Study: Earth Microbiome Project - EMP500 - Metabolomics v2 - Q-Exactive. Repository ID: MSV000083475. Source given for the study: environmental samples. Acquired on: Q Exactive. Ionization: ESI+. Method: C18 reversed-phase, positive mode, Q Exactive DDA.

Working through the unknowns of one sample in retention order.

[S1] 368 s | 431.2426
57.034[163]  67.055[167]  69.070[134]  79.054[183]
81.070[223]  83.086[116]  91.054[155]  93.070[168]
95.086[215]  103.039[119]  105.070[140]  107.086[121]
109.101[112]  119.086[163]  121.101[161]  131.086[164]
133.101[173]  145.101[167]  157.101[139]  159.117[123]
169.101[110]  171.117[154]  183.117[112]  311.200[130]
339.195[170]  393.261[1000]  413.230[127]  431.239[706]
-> Fragments with one fitting formula: 171.117 C13H15+, 169.101 C13H13+, 159.117 C12H15+, 157.101 C12H13+, 145.101 C11H13+, 131.086 C10H11+, 119.086 C9H11+, 109.101 C8H13+, 107.086 C8H11+, 105.070 C8H9+, 103.039 C4H7O3+, 95.086 C7H11+, 93.070 C7H9+, 91.054 C7H7+, 83.086 C6H11+, 81.070 C6H9+, 79.054 C6H7+, 69.070 C5H9+, 67.055 C5H7+. Possible markers: 91.054 (benzyl or tropylium).

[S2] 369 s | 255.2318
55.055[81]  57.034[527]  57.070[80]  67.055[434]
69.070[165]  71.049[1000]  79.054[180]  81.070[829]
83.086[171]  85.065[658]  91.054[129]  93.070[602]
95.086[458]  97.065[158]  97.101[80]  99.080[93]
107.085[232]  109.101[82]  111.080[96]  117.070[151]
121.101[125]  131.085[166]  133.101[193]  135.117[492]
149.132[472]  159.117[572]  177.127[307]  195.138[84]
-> Tentatively the lipid FA 16:1 (C16H30O2, [M+H]+). Estimated probability 0.52.
Peak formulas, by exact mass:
55.055 C4H7+
57.034 C3H5O+
57.070 C4H9+
67.055 C5H7+
69.070 C5H9+
71.049 C4H7O+
79.054 C6H7+
81.070 C6H9+
83.086 C6H11+
85.065 C5H9O+
91.054 C7H7+
93.070 C7H9+
95.086 C7H11+
97.065 C6H9O+
97.101 C7H13+
99.080 C6H11O+
107.085 C8H11+
109.101 C8H13+
111.080 C7H11O+

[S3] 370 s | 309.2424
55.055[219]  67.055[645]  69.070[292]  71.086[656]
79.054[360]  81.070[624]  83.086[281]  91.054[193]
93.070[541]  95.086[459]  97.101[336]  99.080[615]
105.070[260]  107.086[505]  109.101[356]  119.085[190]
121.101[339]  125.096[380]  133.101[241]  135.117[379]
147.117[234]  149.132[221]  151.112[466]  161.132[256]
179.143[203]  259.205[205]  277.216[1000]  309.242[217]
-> Tentatively the lipid FA 18:3;O methyl ester (C19H32O3, [M+H]+). Estimated probability 0.63.
Peak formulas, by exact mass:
55.055 C4H7+
67.055 C5H7+
69.070 C5H9+
71.086 C5H11+
79.054 C6H7+
81.070 C6H9+
83.086 C6H11+
91.054 C7H7+
93.070 C7H9+
95.086 C7H11+
97.101 C7H13+
99.080 C6H11O+
105.070 C8H9+
107.086 C8H11+
109.101 C8H13+
119.085 C9H11+
125.096 C8H13O+
149.132 C11H17+
151.112 C10H15O+
161.132 C12H17+
179.143 C12H19O+
259.205 C18H27O+ (loss of CH6O2)
277.216 C18H29O2+ (loss of CH4O)
309.242 C19H33O3+ precursor

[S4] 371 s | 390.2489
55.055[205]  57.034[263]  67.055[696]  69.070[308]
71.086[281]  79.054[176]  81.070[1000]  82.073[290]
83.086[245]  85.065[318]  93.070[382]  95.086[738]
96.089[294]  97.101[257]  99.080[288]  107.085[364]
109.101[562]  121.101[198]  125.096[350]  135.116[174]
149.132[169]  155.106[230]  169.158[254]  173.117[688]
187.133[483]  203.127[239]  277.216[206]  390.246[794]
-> Ranked ion formulas (unconfirmed): C19H36NO7+ (87% of fragment height). Under C19H36NO7+: peaks explained: 277.216 C18H29O2+, 203.127 C10H19O4+, 187.133 C10H19O3+, 173.117 C9H17O3+, 169.158 C11H21O+, 155.106 C9H15O2+, 149.132 C11H17+, 125.096 C8H13O+, 109.101 C8H13+, 107.085 C8H11+, 99.080 C6H11O+, 97.101 C7H13+, 95.086 C7H11+, 93.070 C7H9+, 85.065 C5H9O+, 83.086 C6H11+, 81.070 C6H9+, 79.054 C6H7+, 71.086 C5H11+, 69.070 C5H9+, 67.055 C5H7+, 57.034 C3H5O+, 55.055 C4H7+.

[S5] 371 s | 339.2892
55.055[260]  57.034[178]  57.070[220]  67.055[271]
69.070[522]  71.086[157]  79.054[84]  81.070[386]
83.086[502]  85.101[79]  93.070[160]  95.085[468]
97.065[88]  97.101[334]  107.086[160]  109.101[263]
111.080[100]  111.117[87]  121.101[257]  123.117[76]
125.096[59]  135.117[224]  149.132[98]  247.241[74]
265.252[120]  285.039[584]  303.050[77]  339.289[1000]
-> Composition C21H39O3+; not identified further. Estimated probability 1.00.
Peak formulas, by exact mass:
55.055 C4H7+
57.034 C3H5O+
57.070 C4H9+
67.055 C5H7+
69.070 C5H9+
71.086 C5H11+
79.054 C6H7+
81.070 C6H9+
83.086 C6H11+
85.101 C6H13+
93.070 C7H9+
95.085 C7H11+
97.065 C6H9O+
97.101 C7H13+
107.086 C8H11+
109.101 C8H13+
111.080 C7H11O+
111.117 C8H15+
123.117 C9H15+
125.096 C8H13O+
149.132 C11H17+
247.241 C18H31+ (loss of C3H8O3)
265.252 C18H33O+ (loss of C3H6O2)
339.289 C21H39O3+ precursor

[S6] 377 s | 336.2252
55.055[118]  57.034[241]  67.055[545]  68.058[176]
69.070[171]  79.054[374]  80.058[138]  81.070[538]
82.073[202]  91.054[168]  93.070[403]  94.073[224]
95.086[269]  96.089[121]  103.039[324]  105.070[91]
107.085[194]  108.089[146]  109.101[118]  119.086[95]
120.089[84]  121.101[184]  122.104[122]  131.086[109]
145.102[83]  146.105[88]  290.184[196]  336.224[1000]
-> Best ion formula, uncertain: C20H31O4+. What was isolated is the M+1 isotope of that ion. Estimated probability 0.60.

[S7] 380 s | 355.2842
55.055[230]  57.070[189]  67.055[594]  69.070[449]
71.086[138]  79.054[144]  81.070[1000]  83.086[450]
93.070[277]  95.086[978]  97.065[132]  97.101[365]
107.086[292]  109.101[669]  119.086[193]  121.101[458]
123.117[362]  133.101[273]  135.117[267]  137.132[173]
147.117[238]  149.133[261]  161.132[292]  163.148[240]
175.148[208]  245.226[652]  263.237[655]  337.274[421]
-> Ion C21H39O4+, likely [M+H]+ of C21H38O4; structure open. Estimated probability 0.97.
Peak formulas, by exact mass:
55.055 C4H7+
57.070 C4H9+
67.055 C5H7+
69.070 C5H9+
71.086 C5H11+
79.054 C6H7+
81.070 C6H9+
83.086 C6H11+
93.070 C7H9+
95.086 C7H11+
97.065 C6H9O+
97.101 C7H13+
107.086 C8H11+
109.101 C8H13+
119.086 C9H11+
123.117 C9H15+
137.132 C10H17+
149.133 C11H17+
161.132 C12H17+
163.148 C12H19+
175.148 C13H19+
245.226 C18H29+
263.237 C18H31O+ (loss of C3H8O3)
337.274 C21H37O3+ (loss of H2O)

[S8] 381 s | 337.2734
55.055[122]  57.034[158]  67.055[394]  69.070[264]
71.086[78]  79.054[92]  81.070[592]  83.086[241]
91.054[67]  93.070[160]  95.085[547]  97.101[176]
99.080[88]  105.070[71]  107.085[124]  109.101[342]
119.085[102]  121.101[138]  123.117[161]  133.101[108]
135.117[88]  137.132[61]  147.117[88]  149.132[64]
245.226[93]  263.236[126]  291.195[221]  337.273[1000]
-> Tentatively the lipid MG 18:2 (C21H38O4, [M+H-H2O]+). Estimated probability 0.70.
Peak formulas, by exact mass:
55.055 C4H7+
57.034 C3H5O+
67.055 C5H7+
69.070 C5H9+
71.086 C5H11+
79.054 C6H7+
81.070 C6H9+
83.086 C6H11+
91.054 C7H7+
93.070 C7H9+
95.085 C7H11+
97.101 C7H13+
99.080 C6H11O+
105.070 C8H9+
107.085 C8H11+
109.101 C8H13+
119.085 C9H11+
123.117 C9H15+
137.132 C10H17+
149.132 C11H17+
245.226 C18H29+ (loss of C3H8O3)
263.236 C18H31O+ (loss of C3H6O2)
337.273 C21H37O3+ precursor

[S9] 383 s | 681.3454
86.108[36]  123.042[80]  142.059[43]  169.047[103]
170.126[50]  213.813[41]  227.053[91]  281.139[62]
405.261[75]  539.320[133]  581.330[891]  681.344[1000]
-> Ion C33H54NaO13+, likely [M+Na]+ of C33H54O13; structure open. Estimated probability 0.88.
Peak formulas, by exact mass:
123.042 C5H8NaO2+
169.047 C6H10NaO4+
227.053 C8H12NaO6+
405.261 C22H38NaO5+
539.320 C27H48NaO9+
581.330 C29H50NaO10+
681.344 C33H54NaO13+ precursor

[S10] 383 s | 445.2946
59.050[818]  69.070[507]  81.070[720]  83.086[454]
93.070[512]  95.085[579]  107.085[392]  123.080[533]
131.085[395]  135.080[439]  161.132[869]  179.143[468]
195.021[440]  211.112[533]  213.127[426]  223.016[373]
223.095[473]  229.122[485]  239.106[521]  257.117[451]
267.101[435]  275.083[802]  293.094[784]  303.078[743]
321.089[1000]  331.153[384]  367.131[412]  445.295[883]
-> Best ion formula, uncertain: C27H41O5+. Estimated probability 0.78.
Possible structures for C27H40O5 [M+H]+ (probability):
scalarin, CC(=O)OC1CC2C3(C)CCCC(C)(C)C3CCC2(C)C2CC=C3C(=O)OC(O)C3C12C: 0.15
12-O-acetyl-16-O-deacetyl-16-epi-scalarobutenolide, CC(=O)OC1CC2C3(C)CCCC(C)(C)C3CCC2(C)C2CC(O)C3=CC(=O)OC3C12C: 0.07
something else: 0.78
Peak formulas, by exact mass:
59.050 C3H7O+
69.070 C5H9+
81.070 C6H9+
83.086 C6H11+
93.070 C7H9+
95.085 C7H11+
107.085 C8H11+
123.080 C8H11O+
131.085 C10H11+
135.080 C9H11O+
161.132 C12H17+
179.143 C12H19O+
211.112 C15H15O+
213.127 C15H17O+
229.122 C15H17O2+
239.106 C16H15O2+
257.117 C16H17O3+
331.153 C19H23O5+
445.295 C27H41O5+ precursor

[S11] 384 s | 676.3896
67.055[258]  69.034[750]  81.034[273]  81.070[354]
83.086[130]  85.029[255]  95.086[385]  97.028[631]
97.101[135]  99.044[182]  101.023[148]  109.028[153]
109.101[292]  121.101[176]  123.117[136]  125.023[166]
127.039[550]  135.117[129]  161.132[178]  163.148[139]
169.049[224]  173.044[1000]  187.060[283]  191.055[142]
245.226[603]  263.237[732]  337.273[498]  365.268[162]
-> Best ion formula, uncertain: C33H58NO13+. Estimated probability 0.63.
Peak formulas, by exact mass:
67.055 C5H7+
69.034 C4H5O+
81.034 C5H5O+
81.070 C6H9+
83.086 C6H11+
85.029 C4H5O2+
95.086 C7H11+
97.028 C5H5O2+
97.101 C7H13+
99.044 C5H7O2+
101.023 C4H5O3+
109.028 C6H5O2+
109.101 C8H13+
123.117 C9H15+
125.023 C6H5O3+
127.039 C6H7O3+
161.132 C12H17+
163.148 C12H19+
169.049 C8H9O4+
173.044 C7H9O5+
187.060 C8H11O5+
191.055 C7H11O6+
245.226 C18H29+
263.237 C18H31O+
337.273 C21H37O3+
365.268 C22H37O4+

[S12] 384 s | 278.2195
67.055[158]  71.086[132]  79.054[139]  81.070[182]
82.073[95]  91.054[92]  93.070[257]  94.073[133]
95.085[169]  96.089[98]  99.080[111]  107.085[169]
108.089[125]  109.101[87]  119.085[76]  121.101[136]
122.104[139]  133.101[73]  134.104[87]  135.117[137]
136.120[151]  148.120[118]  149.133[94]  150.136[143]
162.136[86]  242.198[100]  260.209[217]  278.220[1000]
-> Composition C18H29O2+; not identified further. What was isolated is the M+1 isotope of that ion. Estimated probability 0.98.

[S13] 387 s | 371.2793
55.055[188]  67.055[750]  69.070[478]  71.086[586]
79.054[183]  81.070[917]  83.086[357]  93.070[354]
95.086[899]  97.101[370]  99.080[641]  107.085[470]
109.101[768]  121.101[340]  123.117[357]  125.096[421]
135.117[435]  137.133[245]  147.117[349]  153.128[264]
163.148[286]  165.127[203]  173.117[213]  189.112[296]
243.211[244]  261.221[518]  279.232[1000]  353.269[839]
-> Ion C21H39O5+, likely [M+H]+ of C21H38O5; structure open. Estimated probability 0.70.
Peak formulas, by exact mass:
55.055 C4H7+
67.055 C5H7+
69.070 C5H9+
71.086 C5H11+
79.054 C6H7+
81.070 C6H9+
83.086 C6H11+
93.070 C7H9+
95.086 C7H11+
97.101 C7H13+
99.080 C6H11O+
107.085 C8H11+
109.101 C8H13+
123.117 C9H15+
125.096 C8H13O+
137.133 C10H17+
153.128 C10H17O+
163.148 C12H19+
165.127 C11H17O+
173.117 C9H17O3+
189.112 C9H17O4+
243.211 C18H27+
261.221 C18H29O+
279.232 C18H31O2+ (loss of C3H8O3)
353.269 C21H37O4+ (loss of H2O)

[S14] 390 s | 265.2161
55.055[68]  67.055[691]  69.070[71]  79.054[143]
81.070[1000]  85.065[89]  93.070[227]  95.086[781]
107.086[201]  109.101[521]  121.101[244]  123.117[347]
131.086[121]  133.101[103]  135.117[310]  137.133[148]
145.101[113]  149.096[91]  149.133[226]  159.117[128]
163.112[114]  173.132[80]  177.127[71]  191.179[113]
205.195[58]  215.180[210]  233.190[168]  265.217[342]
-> Tentatively the lipid FA 16:3 methyl ester (C17H28O2, [M+H]+). Estimated probability 0.59.
Peak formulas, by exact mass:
55.055 C4H7+
67.055 C5H7+
69.070 C5H9+
79.054 C6H7+
81.070 C6H9+
85.065 C5H9O+
93.070 C7H9+
95.086 C7H11+
107.086 C8H11+
109.101 C8H13+
123.117 C9H15+
131.086 C10H11+
137.133 C10H17+
145.101 C11H13+
149.096 C10H13O+
149.133 C11H17+
163.112 C11H15O+
177.127 C12H17O+ (loss of C5H12O)
191.179 C14H23+ (loss of C3H6O2)
205.195 C15H25+ (loss of C2H4O2)
215.180 C16H23+ (loss of CH6O2)
233.190 C16H25O+ (loss of CH4O)
265.217 C17H29O2+ precursor

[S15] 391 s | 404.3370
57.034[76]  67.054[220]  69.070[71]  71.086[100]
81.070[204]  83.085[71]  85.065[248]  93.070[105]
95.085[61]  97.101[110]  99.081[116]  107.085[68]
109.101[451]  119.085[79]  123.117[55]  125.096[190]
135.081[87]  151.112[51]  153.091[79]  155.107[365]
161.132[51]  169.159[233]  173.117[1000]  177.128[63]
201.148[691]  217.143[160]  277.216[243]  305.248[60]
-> Ion C22H46NO5+, likely [M+NH4]+ of C22H42O5; structure open. Estimated probability 0.90.
Peak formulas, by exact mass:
57.034 C3H5O+
67.054 C5H7+
69.070 C5H9+
71.086 C5H11+
81.070 C6H9+
83.085 C6H11+
85.065 C5H9O+
93.070 C7H9+
95.085 C7H11+
97.101 C7H13+
99.081 C6H11O+
107.085 C8H11+
109.101 C8H13+
119.085 C9H11+
123.117 C9H15+
125.096 C8H13O+
135.081 C9H11O+
151.112 C10H15O+
153.091 C9H13O2+
155.107 C9H15O2+
161.132 C12H17+
169.159 C11H21O+
173.117 C9H17O3+
177.128 C12H17O+
201.148 C11H21O3+
217.143 C11H21O4+
305.248 C20H33O2+ (loss of C2H13NO3)
